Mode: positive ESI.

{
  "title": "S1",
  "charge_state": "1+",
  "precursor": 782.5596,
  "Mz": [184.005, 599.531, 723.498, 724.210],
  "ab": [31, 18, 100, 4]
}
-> Ion formula probably C42H82NNaO8P+. RT 2667 s.

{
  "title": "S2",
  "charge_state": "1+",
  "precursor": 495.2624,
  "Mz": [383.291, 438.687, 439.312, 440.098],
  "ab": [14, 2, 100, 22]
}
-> The ion is C30H40O4P+. This scan alone may not settle the call. Some main peaks are unassigned, so the spectrum may be mixed. RT 2837 s.

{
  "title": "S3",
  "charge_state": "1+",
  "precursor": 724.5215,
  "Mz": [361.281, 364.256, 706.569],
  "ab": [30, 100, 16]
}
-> The ion is C41H75NO7P+. RT 2698 s.

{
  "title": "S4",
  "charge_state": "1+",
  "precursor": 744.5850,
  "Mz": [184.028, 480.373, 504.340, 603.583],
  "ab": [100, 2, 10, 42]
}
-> Ion formula probably C42H83NO7P+. This scan alone may not settle the call. RT 2825 s.

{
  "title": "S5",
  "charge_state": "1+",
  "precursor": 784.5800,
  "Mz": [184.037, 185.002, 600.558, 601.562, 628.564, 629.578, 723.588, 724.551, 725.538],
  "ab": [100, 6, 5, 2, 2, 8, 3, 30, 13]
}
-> Ion formula probably C44H83NO8P+. RT 2790 s.
Peaks:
- 184.037: C4H11NO5P+

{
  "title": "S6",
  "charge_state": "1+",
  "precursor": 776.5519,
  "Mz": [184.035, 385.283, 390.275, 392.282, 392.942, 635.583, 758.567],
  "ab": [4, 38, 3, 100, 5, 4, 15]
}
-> Ion formula probably C45H79NO7P+. RT 2910 s.
Peaks:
- 184.035: C4H11NO5P+
- 385.283: C22H42O3P+

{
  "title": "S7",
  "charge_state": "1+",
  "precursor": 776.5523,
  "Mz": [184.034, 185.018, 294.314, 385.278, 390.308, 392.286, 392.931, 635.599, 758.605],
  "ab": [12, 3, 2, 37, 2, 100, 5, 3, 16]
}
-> Ion formula probably C45H79NO7P+. This scan alone may not settle the call. RT 2848 s.

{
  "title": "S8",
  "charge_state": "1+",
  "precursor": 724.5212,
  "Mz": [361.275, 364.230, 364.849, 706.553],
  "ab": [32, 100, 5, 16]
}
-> Ion formula probably C41H75NO7P+. RT 2831 s.

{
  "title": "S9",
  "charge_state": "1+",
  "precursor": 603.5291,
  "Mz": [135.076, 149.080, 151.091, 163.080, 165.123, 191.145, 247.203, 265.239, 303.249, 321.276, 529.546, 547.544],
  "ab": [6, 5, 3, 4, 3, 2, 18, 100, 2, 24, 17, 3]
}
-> The ion is C39H71O4+. This scan alone may not settle the call. RT 2694 s.

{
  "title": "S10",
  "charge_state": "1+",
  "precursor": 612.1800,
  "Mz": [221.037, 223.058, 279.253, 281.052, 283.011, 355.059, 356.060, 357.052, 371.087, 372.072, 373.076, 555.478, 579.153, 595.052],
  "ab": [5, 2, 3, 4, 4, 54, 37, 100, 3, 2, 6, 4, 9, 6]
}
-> Reads as siloxane background ion. This scan alone may not settle the call. RT 2839 s.

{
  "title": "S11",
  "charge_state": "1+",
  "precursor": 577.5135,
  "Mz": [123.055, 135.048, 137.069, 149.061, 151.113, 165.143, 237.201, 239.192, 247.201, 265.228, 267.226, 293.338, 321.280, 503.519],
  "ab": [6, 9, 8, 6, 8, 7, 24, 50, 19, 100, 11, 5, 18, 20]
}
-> Ion formula probably C37H69O4+. This scan alone may not settle the call. RT 2728 s.

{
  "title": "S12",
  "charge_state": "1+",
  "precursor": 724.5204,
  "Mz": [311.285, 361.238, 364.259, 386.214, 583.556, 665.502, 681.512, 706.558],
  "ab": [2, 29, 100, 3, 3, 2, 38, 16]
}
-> Ion formula probably C41H75NO7P+. Class: Glycerophospholipids. RT 2895 s.
Peaks:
- 361.238: C25H31NO+•
- 364.259: C18H39NO4P+

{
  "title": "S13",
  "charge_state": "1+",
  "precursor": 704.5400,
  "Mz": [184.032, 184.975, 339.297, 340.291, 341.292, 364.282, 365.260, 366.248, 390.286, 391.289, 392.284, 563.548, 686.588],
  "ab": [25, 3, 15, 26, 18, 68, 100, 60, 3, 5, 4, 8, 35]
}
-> Ion formula probably C42H74NO7+. This scan alone may not settle the call. Some main peaks are unassigned, so the spectrum may be mixed. RT 2896 s.

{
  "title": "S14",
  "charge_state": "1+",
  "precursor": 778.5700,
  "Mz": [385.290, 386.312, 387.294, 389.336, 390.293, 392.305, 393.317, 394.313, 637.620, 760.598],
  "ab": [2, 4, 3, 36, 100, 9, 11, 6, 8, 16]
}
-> The ion is C45H81NO7P+. This scan alone may not settle the call. RT 2839 s.

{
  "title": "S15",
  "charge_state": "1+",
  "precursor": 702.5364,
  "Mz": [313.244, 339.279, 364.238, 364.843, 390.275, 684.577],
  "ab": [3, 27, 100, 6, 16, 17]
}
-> Ion formula probably C39H77NO7P+. This scan alone may not settle the call. RT 2870 s.
Peaks:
- 390.275: C20H41NO4P+

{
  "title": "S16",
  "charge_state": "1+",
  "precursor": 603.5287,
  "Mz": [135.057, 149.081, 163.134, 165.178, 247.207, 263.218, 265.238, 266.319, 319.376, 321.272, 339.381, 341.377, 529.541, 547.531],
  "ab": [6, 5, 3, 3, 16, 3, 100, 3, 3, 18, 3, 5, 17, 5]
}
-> Ion formula probably C39H71O4+. This scan alone may not settle the call. RT 2758 s.

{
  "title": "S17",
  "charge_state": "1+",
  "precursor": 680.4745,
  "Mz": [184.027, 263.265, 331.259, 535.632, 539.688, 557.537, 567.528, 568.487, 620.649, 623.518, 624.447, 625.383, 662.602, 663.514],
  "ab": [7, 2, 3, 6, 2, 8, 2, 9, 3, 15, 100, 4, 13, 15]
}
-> Ion formula probably C42H67NO4P+. Another ion of the same compound would help confirm this. Some main peaks are unassigned, so the spectrum may be mixed. RT 2821 s.

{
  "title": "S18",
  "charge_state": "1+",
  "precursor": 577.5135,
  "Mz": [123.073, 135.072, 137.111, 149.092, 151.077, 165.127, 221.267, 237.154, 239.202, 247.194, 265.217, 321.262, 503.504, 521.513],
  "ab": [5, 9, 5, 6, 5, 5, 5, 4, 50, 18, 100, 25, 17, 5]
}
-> Ion formula probably C37H69O4+. This scan alone may not settle the call. RT 2671 s.

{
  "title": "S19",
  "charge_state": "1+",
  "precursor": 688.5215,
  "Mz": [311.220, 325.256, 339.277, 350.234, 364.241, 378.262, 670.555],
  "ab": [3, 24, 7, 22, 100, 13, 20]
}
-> The ion is C38H75NO7P+. This scan alone may not settle the call. RT 2739 s.

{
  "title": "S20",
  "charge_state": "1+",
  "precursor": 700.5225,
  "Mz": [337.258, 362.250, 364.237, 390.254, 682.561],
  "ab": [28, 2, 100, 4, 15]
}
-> Tentatively the lipid PE 34:1 (C39H76NO8P, [M+H-H2O]+). This scan alone may not settle the call. RT 2676 s.

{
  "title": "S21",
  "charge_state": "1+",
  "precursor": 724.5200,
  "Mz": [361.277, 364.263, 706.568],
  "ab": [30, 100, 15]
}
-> Ion formula probably C41H75NO7P+. This scan alone may not settle the call. RT 2765 s.

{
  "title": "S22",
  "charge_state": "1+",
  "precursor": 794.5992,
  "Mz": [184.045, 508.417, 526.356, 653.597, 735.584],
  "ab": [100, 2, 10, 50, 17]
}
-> Ion formula probably C46H85NO7P+. This scan alone may not settle the call. RT 2877 s.

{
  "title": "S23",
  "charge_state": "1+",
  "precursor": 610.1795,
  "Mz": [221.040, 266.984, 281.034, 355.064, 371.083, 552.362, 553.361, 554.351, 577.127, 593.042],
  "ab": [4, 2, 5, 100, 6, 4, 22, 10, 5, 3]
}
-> Reads as siloxane background ion. This scan alone may not settle the call. RT 2902 s.

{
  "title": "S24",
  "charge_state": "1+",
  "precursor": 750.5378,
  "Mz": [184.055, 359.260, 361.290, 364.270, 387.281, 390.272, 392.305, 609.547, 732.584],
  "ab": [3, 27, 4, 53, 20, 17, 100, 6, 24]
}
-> Ion formula probably C43H77NO7P+. RT 2718 s.
Peaks:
- 359.260: C26H33N+•

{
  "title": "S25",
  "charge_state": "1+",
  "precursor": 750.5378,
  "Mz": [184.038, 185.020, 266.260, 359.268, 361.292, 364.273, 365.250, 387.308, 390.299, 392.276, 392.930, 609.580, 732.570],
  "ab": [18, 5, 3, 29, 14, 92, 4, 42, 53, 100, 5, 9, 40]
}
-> The ion is C43H77NO7P+. Class: Glycerophospholipids. This scan alone may not settle the call. RT 2781 s.
Peaks:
- 184.038: C11H6NO2+
- 185.020: C4H10O6P+
- 359.268: C20H40O3P+
- 390.299: C24H40NO3+
- 392.276: C23H38NO4+

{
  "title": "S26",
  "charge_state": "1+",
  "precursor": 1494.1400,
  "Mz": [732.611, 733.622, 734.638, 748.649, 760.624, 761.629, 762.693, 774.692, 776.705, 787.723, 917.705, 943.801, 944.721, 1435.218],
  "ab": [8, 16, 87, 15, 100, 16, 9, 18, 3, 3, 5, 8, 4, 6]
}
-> Ion formula probably C80H164N2NaO16P2+. Another ion of the same compound would help confirm this. Some main peaks are unassigned, so the spectrum may be mixed. RT 2735 s.

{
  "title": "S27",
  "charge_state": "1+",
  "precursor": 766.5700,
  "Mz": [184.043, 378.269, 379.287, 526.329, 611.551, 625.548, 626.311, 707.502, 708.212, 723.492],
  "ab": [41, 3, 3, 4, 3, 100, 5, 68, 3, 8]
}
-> Ion formula probably C44H81NO7P+. This scan alone may not settle the call. RT 2840 s.

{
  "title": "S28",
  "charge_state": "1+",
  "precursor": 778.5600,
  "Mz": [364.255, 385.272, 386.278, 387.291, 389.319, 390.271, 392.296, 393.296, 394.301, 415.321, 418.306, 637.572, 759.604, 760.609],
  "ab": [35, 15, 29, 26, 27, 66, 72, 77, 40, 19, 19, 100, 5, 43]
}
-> Ion formula probably C45H79NO7P+. The selected precursor is its M+2 isotope peak. RT 2901 s.

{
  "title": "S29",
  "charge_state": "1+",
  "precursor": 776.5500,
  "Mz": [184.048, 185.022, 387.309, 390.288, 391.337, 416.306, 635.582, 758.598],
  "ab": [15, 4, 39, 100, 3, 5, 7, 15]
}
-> Ion formula probably C45H79NO7P+. This scan alone may not settle the call. RT 2664 s.

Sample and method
Species: Homo sapiens
Mass spectrometer: LTQ Orbitrap Velos
Preparation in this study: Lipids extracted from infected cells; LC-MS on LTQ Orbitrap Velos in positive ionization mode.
Sample: material: cells; time: 0 h post-infection; strain: 2B4; dose: MOI 5; method: lipidomics, positive ionization, LTQ Orbitrap Velos; treatment: icSARS-CoV delta ORF6 mutant infection
Project: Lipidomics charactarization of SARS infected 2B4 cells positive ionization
